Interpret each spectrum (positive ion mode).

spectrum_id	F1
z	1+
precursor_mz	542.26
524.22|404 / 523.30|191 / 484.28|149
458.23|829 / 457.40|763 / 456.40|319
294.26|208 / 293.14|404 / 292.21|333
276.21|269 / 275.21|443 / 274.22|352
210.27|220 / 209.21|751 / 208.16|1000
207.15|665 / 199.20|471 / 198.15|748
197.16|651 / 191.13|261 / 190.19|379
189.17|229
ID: Likely Palonidipine, COC(=O)C1=C(C)NC(C)=C(C(=O)OCC(C)(C)CN(C)Cc2ccccc2)C1c1cc([N+](=O)[O-])ccc1F (C29H34FN3O6, [M+H]+). The selected precursor is its M+2 isotope peak. (p = 0.71). It comes off at 1752 s. Energy setting: 35.

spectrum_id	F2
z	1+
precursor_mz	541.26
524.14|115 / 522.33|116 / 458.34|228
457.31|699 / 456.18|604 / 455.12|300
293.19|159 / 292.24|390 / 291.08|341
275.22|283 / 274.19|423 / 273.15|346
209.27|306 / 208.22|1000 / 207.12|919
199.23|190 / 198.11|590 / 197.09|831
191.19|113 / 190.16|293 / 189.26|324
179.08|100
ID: Likely Palonidipine, COC(=O)C1=C(C)NC(C)=C(C(=O)OCC(C)(C)CN(C)Cc2ccccc2)C1c1cc([N+](=O)[O-])ccc1F (C29H34FN3O6, [M+H]+). The selected precursor is its M+1 isotope peak. (p = 0.77). It comes off at 1744 s. Energy setting: 35.

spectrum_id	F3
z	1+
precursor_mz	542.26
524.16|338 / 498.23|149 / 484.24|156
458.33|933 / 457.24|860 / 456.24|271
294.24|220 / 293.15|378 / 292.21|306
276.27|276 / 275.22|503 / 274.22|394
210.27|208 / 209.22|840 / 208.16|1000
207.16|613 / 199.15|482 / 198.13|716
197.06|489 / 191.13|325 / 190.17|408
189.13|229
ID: Likely Palonidipine, COC(=O)C1=C(C)NC(C)=C(C(=O)OCC(C)(C)CN(C)Cc2ccccc2)C1c1cc([N+](=O)[O-])ccc1F (C29H34FN3O6, [M+H]+). The selected precursor is its M+2 isotope peak. (p = 0.74). It comes off at 1746 s. Energy setting: 35.

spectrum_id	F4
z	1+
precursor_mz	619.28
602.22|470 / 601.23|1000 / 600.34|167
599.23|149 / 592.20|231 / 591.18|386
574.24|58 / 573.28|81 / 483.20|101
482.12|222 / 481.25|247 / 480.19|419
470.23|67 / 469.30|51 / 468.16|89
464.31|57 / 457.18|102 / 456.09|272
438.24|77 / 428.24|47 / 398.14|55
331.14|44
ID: Tentative composition C33H39N4O8+. The call may need more than this one scan. It comes off at 1769 s. Energy setting: 35.

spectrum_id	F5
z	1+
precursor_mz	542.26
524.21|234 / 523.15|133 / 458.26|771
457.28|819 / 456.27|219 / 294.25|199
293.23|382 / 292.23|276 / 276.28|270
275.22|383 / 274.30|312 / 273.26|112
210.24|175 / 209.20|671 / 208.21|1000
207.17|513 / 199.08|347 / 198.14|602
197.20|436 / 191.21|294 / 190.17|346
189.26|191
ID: Tentative composition C29H35FN3O6+. The selected precursor is its M+2 isotope peak. It comes off at 1738 s. Energy setting: 35.

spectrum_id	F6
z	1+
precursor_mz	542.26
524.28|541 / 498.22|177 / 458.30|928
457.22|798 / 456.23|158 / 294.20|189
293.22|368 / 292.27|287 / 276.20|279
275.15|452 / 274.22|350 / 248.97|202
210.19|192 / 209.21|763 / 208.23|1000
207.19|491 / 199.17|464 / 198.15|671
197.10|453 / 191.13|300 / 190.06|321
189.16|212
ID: Tentative composition C29H35FN3O6+. The selected precursor is its M+2 isotope peak. (p = 0.66). It comes off at 1754 s. Energy setting: 35.

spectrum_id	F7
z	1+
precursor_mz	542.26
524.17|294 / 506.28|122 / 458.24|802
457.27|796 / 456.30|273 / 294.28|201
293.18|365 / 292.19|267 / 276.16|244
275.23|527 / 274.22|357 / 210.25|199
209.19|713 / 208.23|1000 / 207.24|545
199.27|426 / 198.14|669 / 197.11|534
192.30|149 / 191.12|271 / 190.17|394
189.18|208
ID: Tentative composition C29H35FN3O6+. The selected precursor is its M+2 isotope peak. It comes off at 1750 s. Energy setting: 35.

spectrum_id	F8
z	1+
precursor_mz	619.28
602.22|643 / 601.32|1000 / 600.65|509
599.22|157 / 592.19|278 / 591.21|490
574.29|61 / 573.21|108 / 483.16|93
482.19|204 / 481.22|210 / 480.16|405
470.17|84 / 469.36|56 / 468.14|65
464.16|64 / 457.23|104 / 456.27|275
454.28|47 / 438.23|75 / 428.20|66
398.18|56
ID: Tentative composition C33H39N4O8+. The call may need more than this one scan. It comes off at 1773 s. Energy setting: 35.

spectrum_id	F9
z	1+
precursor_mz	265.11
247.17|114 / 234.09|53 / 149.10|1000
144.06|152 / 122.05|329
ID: [M]+ of C12H17N4OS; best candidate, uncertain: Thiamine, Cc1ncc(C[n+]2csc(CCO)c2C)c(N)n1. The call may need more than this one scan. (p = 0.51). It comes off at 1880 s. Energy setting: 35.
Structure candidates for C12H17N4OS [M]+, most likely first: Thiamine, Cc1ncc(C[n+]2csc(CCO)c2C)c(N)n1: 51%; something else: 49%

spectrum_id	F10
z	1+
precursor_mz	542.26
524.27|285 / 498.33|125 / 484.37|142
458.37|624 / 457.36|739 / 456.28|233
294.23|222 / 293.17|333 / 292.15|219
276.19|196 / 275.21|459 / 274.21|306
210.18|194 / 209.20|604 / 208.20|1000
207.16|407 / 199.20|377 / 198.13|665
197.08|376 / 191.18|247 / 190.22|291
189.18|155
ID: Tentative composition C29H35FN3O6+. The selected precursor is its M+2 isotope peak. It comes off at 1744 s. Energy setting: 35.

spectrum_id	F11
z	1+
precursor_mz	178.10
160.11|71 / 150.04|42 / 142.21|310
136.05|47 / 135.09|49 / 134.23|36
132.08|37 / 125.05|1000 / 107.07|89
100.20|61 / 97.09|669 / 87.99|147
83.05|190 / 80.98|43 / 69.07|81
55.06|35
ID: Tentative composition C8H17ClNO+. The call may need more than this one scan. It comes off at 1863 s. Energy setting: 35.

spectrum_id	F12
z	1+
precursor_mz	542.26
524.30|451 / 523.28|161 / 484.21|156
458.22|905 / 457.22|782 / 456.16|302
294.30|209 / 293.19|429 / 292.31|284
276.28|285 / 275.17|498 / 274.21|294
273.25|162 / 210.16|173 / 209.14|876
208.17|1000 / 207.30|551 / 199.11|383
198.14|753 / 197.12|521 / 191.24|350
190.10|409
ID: Likely Palonidipine, COC(=O)C1=C(C)NC(C)=C(C(=O)OCC(C)(C)CN(C)Cc2ccccc2)C1c1cc([N+](=O)[O-])ccc1F (C29H34FN3O6, [M+H]+). The selected precursor is its M+2 isotope peak. (p = 0.75). It comes off at 1748 s. Energy setting: 35.

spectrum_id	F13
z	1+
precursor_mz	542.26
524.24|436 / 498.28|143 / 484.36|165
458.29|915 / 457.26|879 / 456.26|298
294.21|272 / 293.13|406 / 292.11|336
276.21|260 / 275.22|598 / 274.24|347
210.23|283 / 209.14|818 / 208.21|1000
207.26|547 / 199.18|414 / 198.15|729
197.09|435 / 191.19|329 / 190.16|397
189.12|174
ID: Tentative composition C29H35FN3O6+. The selected precursor is its M+2 isotope peak. It comes off at 1740 s. Energy setting: 35.

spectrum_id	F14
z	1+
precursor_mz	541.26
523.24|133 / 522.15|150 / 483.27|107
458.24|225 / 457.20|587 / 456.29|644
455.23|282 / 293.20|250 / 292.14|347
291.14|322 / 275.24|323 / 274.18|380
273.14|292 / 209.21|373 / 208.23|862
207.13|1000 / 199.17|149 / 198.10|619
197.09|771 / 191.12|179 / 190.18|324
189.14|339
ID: [M+H]+ of C29H34FN3O6; best candidate, uncertain: Palonidipine, COC(=O)C1=C(C)NC(C)=C(C(=O)OCC(C)(C)CN(C)Cc2ccccc2)C1c1cc([N+](=O)[O-])ccc1F. The selected precursor is its M+1 isotope peak. (p = 0.70). It comes off at 1742 s. Energy setting: 35.

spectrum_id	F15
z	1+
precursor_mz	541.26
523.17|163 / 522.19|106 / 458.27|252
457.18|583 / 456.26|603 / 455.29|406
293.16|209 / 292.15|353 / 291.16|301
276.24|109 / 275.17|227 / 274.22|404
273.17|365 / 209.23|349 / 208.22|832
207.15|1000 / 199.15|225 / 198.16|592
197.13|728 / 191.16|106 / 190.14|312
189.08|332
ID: [M+H]+ of C29H34FN3O6; best candidate, uncertain: Palonidipine, COC(=O)C1=C(C)NC(C)=C(C(=O)OCC(C)(C)CN(C)Cc2ccccc2)C1c1cc([N+](=O)[O-])ccc1F. The selected precursor is its M+1 isotope peak. (p = 0.57). It comes off at 1738 s. Energy setting: 35.

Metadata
Listed for the study as a whole: Physcomitrium patens, blank sample
MS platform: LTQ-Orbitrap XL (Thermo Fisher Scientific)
This injection: strain: Gransden; tissue: gametophore; treatment: 14C treatment; organism: Physcomitrium patens
Study: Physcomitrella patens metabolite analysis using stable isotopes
